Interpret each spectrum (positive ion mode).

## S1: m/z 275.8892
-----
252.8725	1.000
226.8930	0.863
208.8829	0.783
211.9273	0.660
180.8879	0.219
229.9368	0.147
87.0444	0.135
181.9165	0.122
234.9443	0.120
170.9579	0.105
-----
Likely inorganic or metal-containing ion. It comes off at 223 s.

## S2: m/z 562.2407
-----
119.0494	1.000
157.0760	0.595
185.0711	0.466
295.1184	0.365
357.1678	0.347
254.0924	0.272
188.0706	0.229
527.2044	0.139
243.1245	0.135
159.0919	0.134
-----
Mass differences fit H2O + NH3 to 527.2044. Small ions: 159.0919 C10H11N2+, 157.0760 C10H9N2+. Ranked ion formulas (unconfirmed): C27H36N3O10+ (score 0.13, explains 100%). It comes off at 225 s.

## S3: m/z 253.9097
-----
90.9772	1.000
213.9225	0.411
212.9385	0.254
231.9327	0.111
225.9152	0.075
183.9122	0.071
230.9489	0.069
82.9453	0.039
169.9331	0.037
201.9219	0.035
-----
Likely inorganic or metal-containing ion. It comes off at 225 s.

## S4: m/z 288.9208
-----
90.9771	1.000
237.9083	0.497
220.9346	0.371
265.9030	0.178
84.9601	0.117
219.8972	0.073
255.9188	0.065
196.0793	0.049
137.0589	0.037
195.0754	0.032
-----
Likely inorganic or metal-containing ion. It comes off at 226 s.

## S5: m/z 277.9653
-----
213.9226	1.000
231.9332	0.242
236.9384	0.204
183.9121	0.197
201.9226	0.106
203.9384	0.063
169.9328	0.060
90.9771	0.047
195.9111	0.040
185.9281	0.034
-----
Likely inorganic or metal-containing ion. It comes off at 226 s.

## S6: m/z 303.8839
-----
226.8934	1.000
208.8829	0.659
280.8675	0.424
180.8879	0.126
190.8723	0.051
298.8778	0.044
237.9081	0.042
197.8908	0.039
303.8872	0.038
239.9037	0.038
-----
Likely inorganic or metal-containing ion. It comes off at 227 s.

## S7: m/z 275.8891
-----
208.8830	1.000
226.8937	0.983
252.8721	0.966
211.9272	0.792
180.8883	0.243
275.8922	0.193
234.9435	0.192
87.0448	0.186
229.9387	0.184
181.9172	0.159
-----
Likely inorganic or metal-containing ion. It comes off at 230 s.

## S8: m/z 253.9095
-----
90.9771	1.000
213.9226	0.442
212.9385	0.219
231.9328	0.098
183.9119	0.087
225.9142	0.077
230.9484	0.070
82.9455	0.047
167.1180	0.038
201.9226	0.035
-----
Likely inorganic or metal-containing ion. It comes off at 231 s.

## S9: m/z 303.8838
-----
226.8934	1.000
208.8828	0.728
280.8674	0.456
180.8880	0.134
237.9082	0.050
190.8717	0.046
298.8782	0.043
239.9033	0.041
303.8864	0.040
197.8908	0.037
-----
Likely inorganic or metal-containing ion. It comes off at 232 s.

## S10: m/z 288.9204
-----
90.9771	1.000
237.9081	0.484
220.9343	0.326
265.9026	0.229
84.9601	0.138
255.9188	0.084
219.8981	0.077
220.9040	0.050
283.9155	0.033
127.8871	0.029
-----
Likely inorganic or metal-containing ion. It comes off at 233 s.

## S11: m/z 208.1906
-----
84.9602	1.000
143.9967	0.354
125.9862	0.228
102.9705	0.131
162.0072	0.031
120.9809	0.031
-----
Ion formula probably C10H26NO3+. The call may need more than this one scan. Some main peaks are unassigned, so the spectrum may be mixed. It comes off at 234 s.

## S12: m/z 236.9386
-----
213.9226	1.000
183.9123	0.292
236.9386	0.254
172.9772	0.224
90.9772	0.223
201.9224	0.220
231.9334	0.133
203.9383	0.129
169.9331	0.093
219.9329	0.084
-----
Likely inorganic or metal-containing ion. It comes off at 234 s.

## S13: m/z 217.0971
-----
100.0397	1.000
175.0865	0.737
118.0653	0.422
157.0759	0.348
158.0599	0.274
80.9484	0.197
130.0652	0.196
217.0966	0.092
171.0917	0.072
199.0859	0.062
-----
[M+H]+ of C12H12N2O2; best candidate, uncertain: N-Acetyl-beta-oxotryptamine, CC(=O)NCC(=O)c1c[nH]c2ccccc12. It comes off at 235 s.
Structure candidates for C12H12N2O2 [M+H]+, most likely first: N-Acetyl-beta-oxotryptamine, CC(=O)NCC(=O)c1c[nH]c2ccccc12 (70%) | N-[(1S)-1-(1H-indol-3-yl)-2-oxoethyl]acetamide, CC(=O)NC(C=O)c1c[nH]c2ccccc12 (4%) | none of these (26%)
Peak formulas, by exact mass: 217.0966 precursor | 199.0859 C12H11N2O+ (H2O lost) | 175.0865 C10H11N2O+ (C2H2O lost) | 171.0917 C11H11N2+ (CH2O2 lost) | 158.0599 C10H8NO+ (C2H5NO lost) | 157.0759 C10H9N2+ (C2H4O2 lost) | 130.0652 C9H8N+ (C3H5NO2 lost) | 118.0653 C8H8N+ (C4H5NO2 lost) | 100.0397 C4H6NO2+ (C8H7N lost)

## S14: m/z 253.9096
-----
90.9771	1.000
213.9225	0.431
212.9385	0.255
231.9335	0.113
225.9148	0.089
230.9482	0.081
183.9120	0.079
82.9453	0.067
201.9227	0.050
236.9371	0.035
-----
Likely inorganic or metal-containing ion. It comes off at 236 s.

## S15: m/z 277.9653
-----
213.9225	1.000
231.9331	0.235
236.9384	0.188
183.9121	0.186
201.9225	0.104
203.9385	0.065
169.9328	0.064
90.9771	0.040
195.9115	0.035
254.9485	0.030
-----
Likely inorganic or metal-containing ion. It comes off at 236 s.

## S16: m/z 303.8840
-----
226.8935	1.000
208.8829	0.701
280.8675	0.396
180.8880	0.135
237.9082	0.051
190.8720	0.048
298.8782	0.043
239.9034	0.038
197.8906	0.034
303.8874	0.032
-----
Likely inorganic or metal-containing ion. It comes off at 237 s.

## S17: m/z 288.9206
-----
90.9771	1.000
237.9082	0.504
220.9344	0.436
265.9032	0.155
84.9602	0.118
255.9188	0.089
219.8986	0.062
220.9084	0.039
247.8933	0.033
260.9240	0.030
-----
Likely inorganic or metal-containing ion. It comes off at 238 s.

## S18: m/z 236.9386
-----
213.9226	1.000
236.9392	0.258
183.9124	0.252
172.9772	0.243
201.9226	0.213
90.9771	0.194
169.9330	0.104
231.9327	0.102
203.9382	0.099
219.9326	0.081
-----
Likely inorganic or metal-containing ion. It comes off at 239 s.

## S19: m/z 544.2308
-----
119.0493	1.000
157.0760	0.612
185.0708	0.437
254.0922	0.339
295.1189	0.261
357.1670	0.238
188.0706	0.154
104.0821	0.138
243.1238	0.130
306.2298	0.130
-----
Small ions: 157.0760 C10H9N2+, 104.0821 C3H10N3O+. It comes off at 241 s.

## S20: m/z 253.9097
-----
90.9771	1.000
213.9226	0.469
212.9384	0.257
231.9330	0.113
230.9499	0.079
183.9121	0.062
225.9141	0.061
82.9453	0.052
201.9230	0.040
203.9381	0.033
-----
Likely inorganic or metal-containing ion. It comes off at 241 s.

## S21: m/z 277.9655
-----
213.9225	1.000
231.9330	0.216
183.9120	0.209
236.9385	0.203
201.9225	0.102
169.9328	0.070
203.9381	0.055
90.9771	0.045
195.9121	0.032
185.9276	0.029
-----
Likely inorganic or metal-containing ion. It comes off at 242 s.

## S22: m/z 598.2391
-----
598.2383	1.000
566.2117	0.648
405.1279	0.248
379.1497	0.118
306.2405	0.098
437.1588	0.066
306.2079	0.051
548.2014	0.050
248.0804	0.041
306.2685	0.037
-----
Mass differences fit CH4O to 566.2117. Ranked ion formulas (unconfirmed): C30H36N3O10+ (score 0.16, explains 90%). It comes off at 242 s.

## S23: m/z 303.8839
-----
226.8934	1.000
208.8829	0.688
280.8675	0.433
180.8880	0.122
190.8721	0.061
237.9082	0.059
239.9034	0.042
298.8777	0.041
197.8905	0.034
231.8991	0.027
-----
Likely inorganic or metal-containing ion. It comes off at 242 s.

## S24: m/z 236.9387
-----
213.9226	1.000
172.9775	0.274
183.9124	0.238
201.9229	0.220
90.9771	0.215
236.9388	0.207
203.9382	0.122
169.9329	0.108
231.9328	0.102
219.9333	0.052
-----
Likely inorganic or metal-containing ion. It comes off at 245 s.

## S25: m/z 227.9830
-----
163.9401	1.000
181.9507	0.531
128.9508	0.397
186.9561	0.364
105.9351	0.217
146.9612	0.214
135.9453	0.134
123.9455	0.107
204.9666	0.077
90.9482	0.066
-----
Likely inorganic or metal-containing ion. It comes off at 245 s.

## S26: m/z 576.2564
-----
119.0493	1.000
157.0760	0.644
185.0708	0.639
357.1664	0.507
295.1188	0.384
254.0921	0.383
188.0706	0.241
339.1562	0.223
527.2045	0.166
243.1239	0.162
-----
Ion formula probably C29H34N7O6+. It comes off at 247 s.
Peak formulas, by exact mass: 527.2045 C28H27N6O5+ (CH7NO lost) | 357.1664 C17H21N6O3+ | 254.0921 C14H12N3O2+ | 188.0706 C11H10NO2+ | 185.0708 C11H9N2O+ | 157.0760 C10H9N2+ | 119.0493 C8H7O+

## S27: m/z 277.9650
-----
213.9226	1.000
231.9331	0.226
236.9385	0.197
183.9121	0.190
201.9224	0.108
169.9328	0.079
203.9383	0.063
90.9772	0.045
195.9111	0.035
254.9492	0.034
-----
Likely inorganic or metal-containing ion. It comes off at 247 s.

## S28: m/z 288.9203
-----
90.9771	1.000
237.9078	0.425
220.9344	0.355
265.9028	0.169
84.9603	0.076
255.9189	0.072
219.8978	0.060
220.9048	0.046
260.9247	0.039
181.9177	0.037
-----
Likely inorganic or metal-containing ion. It comes off at 249 s.

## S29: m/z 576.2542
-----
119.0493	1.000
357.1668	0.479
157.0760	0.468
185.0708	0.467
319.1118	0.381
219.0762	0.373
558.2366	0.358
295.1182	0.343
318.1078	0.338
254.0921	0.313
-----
Ion formula probably C29H34N7O6+. It comes off at 250 s.
Peak formulas, by exact mass: 357.1668 C17H21N6O3+ | 319.1118 C24H15O+ | 318.1078 C15H16N3O5+ | 254.0921 C14H12N3O2+ | 219.0762 C11H11N2O3+ | 185.0708 C11H9N2O+ | 157.0760 C10H9N2+ | 119.0493 C8H7O+

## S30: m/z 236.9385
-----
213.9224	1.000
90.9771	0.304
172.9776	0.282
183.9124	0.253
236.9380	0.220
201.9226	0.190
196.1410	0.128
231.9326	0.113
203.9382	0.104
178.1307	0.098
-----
Likely inorganic or metal-containing ion. It comes off at 251 s.

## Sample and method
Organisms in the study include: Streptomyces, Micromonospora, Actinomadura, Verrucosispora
MS platform: Q Exactive
Time: 7 days
Extract: ethyl acetate
Medium: medium A1
Method: Q Exactive, C18, positive mode
Material: bacterial culture crude extract
Strain: PTE-080
Data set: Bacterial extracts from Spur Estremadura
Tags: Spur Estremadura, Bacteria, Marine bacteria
